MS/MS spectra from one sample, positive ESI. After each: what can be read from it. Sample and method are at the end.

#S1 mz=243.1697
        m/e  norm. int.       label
    72.0813          93   C4H10N+
   101.1075          41  C5H13N2+
   113.0598           9   C6H9O2+
   127.0865         100 C6H11N2O+
   180.1015          25 C10H14NO2+ (loss of C2H9NO)
   198.1129           9 C10H16NO3+ (loss of C2H7N)
   199.1802          13 C11H23N2O+ (loss of CO2)
   203.0490           8
   225.1603          10 C12H21N2O2+ (loss of H2O)
   243.1699          33 C12H23N2O3+ (precursor)
Interpretation: Ion C12H23N2O3+, likely [M+H]+ of C12H22N2O3; structure open. Elutes at 498 s.

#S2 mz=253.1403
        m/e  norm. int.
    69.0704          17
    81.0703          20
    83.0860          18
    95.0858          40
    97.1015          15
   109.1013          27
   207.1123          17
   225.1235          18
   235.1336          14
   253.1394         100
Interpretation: Fragments with one fitting formula: 109.1013 C8H13+, 97.1015 C7H13+, 95.0858 C7H11+, 83.0860 C6H11+, 81.0703 C6H9+. Elutes at 500 s.

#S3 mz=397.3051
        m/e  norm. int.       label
    72.0813         100   C4H10N+
    89.1077          76  C4H13N2+
   149.1325           8   C11H17+
   227.1791          13
   308.2216           8 C18H30NO3+ (loss of C4H11NO)
   344.2559          13
   361.2849          26 C22H37N2O2+ (loss of 2 H2O)
   362.2676          27
   379.2950          68 C22H39N2O3+ (loss of H2O)
   397.3036          18 C22H41N2O4+ (precursor)
Interpretation: Ion C22H41N2O4+, likely [M+H]+ of C22H40N2O4; structure open. Elutes at 497 s.

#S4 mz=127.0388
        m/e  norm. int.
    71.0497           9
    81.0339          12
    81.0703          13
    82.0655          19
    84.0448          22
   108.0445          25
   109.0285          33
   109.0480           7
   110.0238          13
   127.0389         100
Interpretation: Losses from the precursor: H2O to 109.0285, CH2O2 to 81.0339. Fragments with one fitting formula: 109.0285 C6H5O2+, 81.0339 C5H5O+. Elutes at 495 s.

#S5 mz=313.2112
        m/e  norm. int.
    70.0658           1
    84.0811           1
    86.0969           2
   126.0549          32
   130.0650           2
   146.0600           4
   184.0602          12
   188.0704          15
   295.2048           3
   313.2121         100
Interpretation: Fragments with one fitting formula: 126.0549 C6H8NO2+. Elutes at 497 s.

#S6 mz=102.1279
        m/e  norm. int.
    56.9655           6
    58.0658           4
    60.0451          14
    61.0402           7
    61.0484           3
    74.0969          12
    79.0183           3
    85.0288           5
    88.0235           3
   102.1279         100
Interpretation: Ion C6H16N+, likely [M+H]+ of C6H15N; structure open. Elutes at 496 s.

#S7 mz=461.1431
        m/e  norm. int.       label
    72.0813          11
    86.0968           7
   103.0391           5   C4H7O3+
   107.0493         100    C7H7O+
   147.0466           6
   229.0484           5
   250.1434          10
   267.1699           8
   305.0807           8
   323.0904           7 C19H15O5+
Interpretation: Best ion formula, uncertain: C23H25O10+. Elutes at 499 s.

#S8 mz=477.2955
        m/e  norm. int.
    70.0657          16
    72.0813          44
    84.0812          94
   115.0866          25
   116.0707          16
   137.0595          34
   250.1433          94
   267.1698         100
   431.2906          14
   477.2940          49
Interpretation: Formula candidates: C26H41N2O6+ 0.70. If right, neutral C26H40N2O6, [M+H]+. Assuming C26H41N2O6+: main product ions: 431.2906 C25H39N2O4+, 267.1698 C14H23N2O3+, 250.1433 C14H20NO3+, 137.0595 C8H9O2+, 116.0707 C5H10NO2+, 115.0866 C5H11N2O+, 84.0812 C5H10N+, 72.0813 C4H10N+, 70.0657 C4H8N+. Losses from the precursor: CH2O2 to 431.2906. Elutes at 491 s.

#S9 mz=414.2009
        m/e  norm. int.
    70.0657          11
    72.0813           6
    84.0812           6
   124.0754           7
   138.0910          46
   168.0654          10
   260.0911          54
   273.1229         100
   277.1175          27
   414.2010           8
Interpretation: Formula candidates: C22H28N3O5+ 0.19. Fragments with one fitting formula: 168.0654 C8H10NO3+, 138.0910 C8H12NO+, 124.0754 C7H10NO+, 84.0812 C5H10N+. Elutes at 495 s.

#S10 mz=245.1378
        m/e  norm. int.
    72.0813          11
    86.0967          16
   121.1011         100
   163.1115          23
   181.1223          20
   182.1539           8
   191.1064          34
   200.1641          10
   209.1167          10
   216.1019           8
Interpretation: Losses from the precursor: 2 H2O to 209.1167, 3 H2O to 191.1064, CH2O2 + H2O to 181.1223. Fragments with one fitting formula: 121.1011 C9H13+, 86.0967 C5H12N+. Possible markers: 86.0967 (leucine or isoleucine immonium). Elutes at 497 s.

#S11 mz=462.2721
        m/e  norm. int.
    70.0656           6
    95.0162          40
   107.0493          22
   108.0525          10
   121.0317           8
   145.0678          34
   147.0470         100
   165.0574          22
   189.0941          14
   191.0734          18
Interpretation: Fragments with one fitting formula: 107.0493 C7H7O+, 70.0656 C4H8N+. Elutes at 497 s.

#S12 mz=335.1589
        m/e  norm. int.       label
    70.0657          14    C4H8N+
    86.0968           7   C5H12N+
   124.0758          16  C7H10NO+
   142.0857          10 C7H12NO2+
   148.0756          31  C9H10NO+
   166.0860          85 C9H12NO2+
   194.0811         100 C10H12NO3+
   289.1535          17
   317.1492           8 C17H21N2O4+ (loss of H2O)
   335.1541           7
Interpretation: Ion C17H23N2O5+, likely [M+H]+ of C17H22N2O5; structure open. Elutes at 501 s.

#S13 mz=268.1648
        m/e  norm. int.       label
    57.0706           5     C4H9+
    69.0704          22     C5H9+
    71.0861           5    C5H11+
    81.0702          12     C6H9+
    90.0548           8  C3H8NO2+
    95.0857          14    C7H11+
   109.1013           9    C8H13+
   132.0767         100 C4H10N3O2+
   251.1760           5
   268.1655          34 C13H22N3O3+ (precursor)
Interpretation: Ion C13H22N3O3+, likely [M+H]+ of C13H21N3O3; structure open. Elutes at 500 s.

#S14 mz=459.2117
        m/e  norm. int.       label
    70.0657           8    C4H8N+
    72.0813          41   C4H10N+
    89.1076           7  C4H13N2+
   115.0866          11 C5H11N2O+
   137.0594          30   C8H9O2+
   179.0701           8 C10H11O3+
   250.1432          99 C14H20NO3+
   264.1223          11 C14H18NO4+
   267.1698         100 C14H23N2O3+
   281.1491          14 C14H21N2O4+
Interpretation: Best ion formula, uncertain: C24H31N2O7+. Elutes at 491 s.

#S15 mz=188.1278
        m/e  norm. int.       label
    97.1015          13 C7H13+ (loss of C2H5NO3)
   107.0857          18 C8H11+ (loss of CH7NO3)
   124.1121           7 C8H14N+ (loss of CH2O2 + H2O)
   125.0961          25 C8H13O+ (loss of CH5NO2)
   135.0803          19 C9H11O+ (loss of 2 H2O + NH3)
   142.1225          19 C8H16NO+ (loss of CH2O2)
   146.0598           6
   153.0907          16 C9H13O2+ (loss of H2O + NH3)
   166.0287           6
   170.1173         100 C9H16NO2+ (loss of H2O)
Interpretation: [M+H]+ of C9H17NO3; best candidate, uncertain: 9-amino-9-oxononanoic acid, NC(=O)CCCCCCCC(=O)O. Elutes at 496 s.
Ranked candidates for C9H17NO3 [M+H]+: 9-amino-9-oxononanoic acid, NC(=O)CCCCCCCC(=O)O 0.52; 8-amino-7-oxononanoic acid, CC(N)C(=O)CCCCCC(=O)O 0.07; 8-amino-2-methyl-8-oxooctanoic acid, CC(CCCCCC(N)=O)C(=O)O 0.05; something else 0.36

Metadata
Organism or sample type: Mus musculus
Treatment: high-fat diet
Project: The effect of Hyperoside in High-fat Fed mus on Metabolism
